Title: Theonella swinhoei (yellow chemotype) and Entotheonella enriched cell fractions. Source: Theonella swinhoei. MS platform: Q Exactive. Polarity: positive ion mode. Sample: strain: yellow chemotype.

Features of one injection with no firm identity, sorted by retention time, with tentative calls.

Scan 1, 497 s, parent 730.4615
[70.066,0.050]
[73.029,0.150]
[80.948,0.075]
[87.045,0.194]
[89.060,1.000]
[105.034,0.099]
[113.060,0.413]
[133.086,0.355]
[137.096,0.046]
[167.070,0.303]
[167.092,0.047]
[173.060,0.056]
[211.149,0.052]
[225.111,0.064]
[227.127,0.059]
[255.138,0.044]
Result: Small ions: 89.060 C4H9O2+, 87.045 C4H7O2+, 73.029 C3H5O2+. Formula candidates: C38H69NO10P+ (96% of fragment height). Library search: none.

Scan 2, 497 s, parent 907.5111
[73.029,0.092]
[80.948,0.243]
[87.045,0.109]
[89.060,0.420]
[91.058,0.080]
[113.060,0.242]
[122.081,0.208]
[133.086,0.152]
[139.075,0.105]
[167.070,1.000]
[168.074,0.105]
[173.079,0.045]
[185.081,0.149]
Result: Small ions: 122.081 C4H12NO3+, 89.060 C4H9O2+, 87.045 C4H7O2+, 73.029 C3H5O2+. No confident formula. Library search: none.

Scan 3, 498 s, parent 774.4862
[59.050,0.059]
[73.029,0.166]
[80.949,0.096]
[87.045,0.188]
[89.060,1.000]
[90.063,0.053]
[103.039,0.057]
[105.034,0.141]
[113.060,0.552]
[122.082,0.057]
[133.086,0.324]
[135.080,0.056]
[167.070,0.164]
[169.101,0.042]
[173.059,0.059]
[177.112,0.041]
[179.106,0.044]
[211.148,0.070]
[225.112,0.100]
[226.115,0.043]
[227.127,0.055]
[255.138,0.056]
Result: Small ions: 122.082 C4H12NO3+, 103.039 C4H7O3+, 89.060 C4H9O2+, 87.045 C4H7O2+, 73.029 C3H5O2+, 59.050 C3H7O+. No confident formula. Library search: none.

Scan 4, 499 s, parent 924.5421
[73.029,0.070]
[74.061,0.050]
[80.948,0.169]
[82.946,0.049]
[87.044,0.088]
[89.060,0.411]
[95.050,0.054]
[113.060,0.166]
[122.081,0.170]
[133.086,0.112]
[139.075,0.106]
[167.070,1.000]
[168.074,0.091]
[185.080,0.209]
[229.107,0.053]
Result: Small ions: 122.081 C4H12NO3+, 89.060 C4H9O2+, 87.044 C4H7O2+, 74.061 C3H8NO+, 73.029 C3H5O2+. No confident formula. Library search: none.

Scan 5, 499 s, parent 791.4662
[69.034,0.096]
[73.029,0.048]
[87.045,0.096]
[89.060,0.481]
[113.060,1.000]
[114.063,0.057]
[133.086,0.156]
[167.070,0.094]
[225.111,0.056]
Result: Best ion formula, uncertain: C36H71O18+. Another ion of the same compound would help confirm this.
Peaks:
- 225.111 = C12H17O4+
- 167.070 = C9H11O3+
- 113.060 = C6H9O2+
- 89.060 = C4H9O2+
- 87.045 = C4H7O2+
- 73.029 = C3H5O2+
- 69.034 = C4H5O+

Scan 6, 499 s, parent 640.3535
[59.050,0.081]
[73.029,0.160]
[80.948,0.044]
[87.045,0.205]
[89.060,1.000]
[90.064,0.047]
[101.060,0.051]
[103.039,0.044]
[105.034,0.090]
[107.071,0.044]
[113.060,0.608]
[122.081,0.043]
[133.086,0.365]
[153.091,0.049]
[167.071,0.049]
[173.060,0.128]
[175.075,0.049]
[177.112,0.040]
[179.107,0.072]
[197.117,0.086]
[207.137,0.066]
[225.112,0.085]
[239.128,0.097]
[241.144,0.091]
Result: Small ions: 89.060 C4H9O2+, 87.045 C4H7O2+, 73.029 C3H5O2+, 59.050 C3H7O+. Formula candidates: C29H54NO14+ (94% of fragment height). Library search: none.

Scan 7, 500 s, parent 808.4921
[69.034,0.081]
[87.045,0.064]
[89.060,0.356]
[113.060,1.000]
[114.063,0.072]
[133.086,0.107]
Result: Tentatively C=C(C)C(=O)OCCOCCOCCOCCOCCOCCOCCOCCOCCOCCOCCOCCOCCOCCOCCOCCO (C36H70O18, [M+NH4]+).
Peaks:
- 113.060 = C6H9O2+
- 89.060 = C4H9O2+
- 87.045 = C4H7O2+
- 69.034 = C4H5O+
Chance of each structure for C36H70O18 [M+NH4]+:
- C=C(C)C(=O)OCCOCCOCCOCCOCCOCCOCCOCCOCCOCCOCCOCCOCCOCCOCCOCCO (66%)
- not listed (34%)

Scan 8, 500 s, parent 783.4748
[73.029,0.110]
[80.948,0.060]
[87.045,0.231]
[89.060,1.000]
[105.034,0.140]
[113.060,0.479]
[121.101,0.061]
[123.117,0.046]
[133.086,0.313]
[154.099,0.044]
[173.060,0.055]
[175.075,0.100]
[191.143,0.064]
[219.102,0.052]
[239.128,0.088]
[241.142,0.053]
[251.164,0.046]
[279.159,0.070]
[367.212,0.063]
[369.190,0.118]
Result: Small ions: 89.060 C4H9O2+, 87.045 C4H7O2+, 73.029 C3H5O2+. No confident formula. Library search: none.

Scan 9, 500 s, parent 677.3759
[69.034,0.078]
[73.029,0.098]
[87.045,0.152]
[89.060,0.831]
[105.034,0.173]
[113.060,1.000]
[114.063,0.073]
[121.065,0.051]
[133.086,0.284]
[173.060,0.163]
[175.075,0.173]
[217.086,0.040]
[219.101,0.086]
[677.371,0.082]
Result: Small ions: 89.060 C4H9O2+, 87.045 C4H7O2+, 73.029 C3H5O2+. Formula candidates: C33H57O14+ (91% of fragment height). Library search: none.

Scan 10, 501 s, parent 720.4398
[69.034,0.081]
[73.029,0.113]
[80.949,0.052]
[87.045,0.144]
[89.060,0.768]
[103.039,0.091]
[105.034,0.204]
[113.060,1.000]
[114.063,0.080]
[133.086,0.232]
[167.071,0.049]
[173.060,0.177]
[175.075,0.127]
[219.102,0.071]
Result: Tentatively C=C(C)C(=O)OCCOCCOCCOCCOCCOCCOCCOCCOCCOCCOCCOCCOCCOCCO or a related isomer (C32H62O16, [M+NH4]+).
Peaks:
- 219.102 = C13H15O3+
- 175.075 = C11H11O2+
- 167.071 = C9H11O3+
- 113.060 = C6H9O2+
- 105.034 = C7H5O+
- 103.039 = C4H7O3+
- 89.060 = C4H9O2+
- 87.045 = C4H7O2+
- 73.029 = C3H5O2+
- 69.034 = C4H5O+
Chance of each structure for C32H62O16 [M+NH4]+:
- C=C(C)C(=O)OCCOCCOCCOCCOCCOCCOCCOCCOCCOCCOCCOCCOCCOCCO (36%)
- not listed (64%)

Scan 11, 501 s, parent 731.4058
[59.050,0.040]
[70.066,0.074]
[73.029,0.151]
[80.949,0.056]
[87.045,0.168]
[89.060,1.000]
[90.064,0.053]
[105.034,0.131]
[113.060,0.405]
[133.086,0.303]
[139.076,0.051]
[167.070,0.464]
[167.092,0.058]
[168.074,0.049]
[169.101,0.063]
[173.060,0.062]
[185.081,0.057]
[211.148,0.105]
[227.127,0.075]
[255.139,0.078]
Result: Best ion formula, uncertain: C32H68NaO12S2+. The call may need more than this one scan.
Peaks:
- 167.092 = C6H15O5+
- 139.076 = C8H11O2+
- 113.060 = C6H9O2+
- 105.034 = C7H5O+
- 89.060 = C4H9O2+
- 87.045 = C4H7O2+
- 73.029 = C3H5O2+
- 59.050 = C3H7O+
Chance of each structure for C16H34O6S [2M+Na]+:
- 2-(2-dodecoxyethoxy)ethyl hydrogen sulfate, CCCCCCCCCCCCOCCOCCOS(=O)(=O)O (30%)
- not listed (70%)

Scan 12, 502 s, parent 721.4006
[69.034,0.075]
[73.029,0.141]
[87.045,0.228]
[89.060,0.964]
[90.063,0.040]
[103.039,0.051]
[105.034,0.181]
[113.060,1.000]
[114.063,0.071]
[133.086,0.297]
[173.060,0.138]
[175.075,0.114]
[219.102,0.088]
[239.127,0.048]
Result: Small ions: 103.039 C4H7O3+, 89.060 C4H9O2+, 87.045 C4H7O2+, 73.029 C3H5O2+. Formula candidates: C35H61O15+ (91% of fragment height). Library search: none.

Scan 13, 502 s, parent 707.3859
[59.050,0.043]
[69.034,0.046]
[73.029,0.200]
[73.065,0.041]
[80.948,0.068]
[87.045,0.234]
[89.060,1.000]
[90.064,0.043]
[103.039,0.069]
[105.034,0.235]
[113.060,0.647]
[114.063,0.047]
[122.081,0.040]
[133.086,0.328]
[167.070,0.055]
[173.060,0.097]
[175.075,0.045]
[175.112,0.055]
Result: Small ions: 103.039 C4H7O3+, 89.060 C4H9O2+, 87.045 C4H7O2+, 73.029 C3H5O2+. Formula candidates: C34H59O15+ (87% of fragment height). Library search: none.

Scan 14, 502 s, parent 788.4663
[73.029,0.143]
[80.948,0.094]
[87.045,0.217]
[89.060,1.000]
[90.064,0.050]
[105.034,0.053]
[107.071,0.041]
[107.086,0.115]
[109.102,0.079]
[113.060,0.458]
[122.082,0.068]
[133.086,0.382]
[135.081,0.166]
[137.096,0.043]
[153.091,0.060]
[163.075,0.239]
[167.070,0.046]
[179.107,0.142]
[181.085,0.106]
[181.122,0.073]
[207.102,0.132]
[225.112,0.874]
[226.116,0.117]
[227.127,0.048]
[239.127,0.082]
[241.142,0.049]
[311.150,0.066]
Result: Small ions: 122.082 C4H12NO3+, 89.060 C4H9O2+, 87.045 C4H7O2+, 73.029 C3H5O2+. No confident formula. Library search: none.

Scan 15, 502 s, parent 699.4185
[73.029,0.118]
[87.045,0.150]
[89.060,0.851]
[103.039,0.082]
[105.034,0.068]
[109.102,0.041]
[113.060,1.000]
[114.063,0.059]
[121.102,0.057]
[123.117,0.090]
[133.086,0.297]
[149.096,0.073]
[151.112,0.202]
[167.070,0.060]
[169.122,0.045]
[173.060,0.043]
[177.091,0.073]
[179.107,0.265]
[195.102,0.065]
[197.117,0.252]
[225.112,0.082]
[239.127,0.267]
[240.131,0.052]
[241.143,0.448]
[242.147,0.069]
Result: Small ions: 89.060 C4H9O2+, 87.045 C4H7O2+, 73.029 C3H5O2+. Formula candidates: C33H63O15+ (94% of fragment height). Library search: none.

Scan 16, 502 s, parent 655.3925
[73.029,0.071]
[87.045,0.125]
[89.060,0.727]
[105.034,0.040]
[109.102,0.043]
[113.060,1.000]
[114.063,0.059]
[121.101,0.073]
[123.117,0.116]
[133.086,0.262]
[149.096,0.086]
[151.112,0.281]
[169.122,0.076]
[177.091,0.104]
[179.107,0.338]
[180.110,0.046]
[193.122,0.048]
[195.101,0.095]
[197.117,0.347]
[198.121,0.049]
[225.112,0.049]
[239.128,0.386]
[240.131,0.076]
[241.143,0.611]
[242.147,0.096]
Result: Small ions: 89.060 C4H9O2+, 87.045 C4H7O2+, 73.029 C3H5O2+. No confident formula. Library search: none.
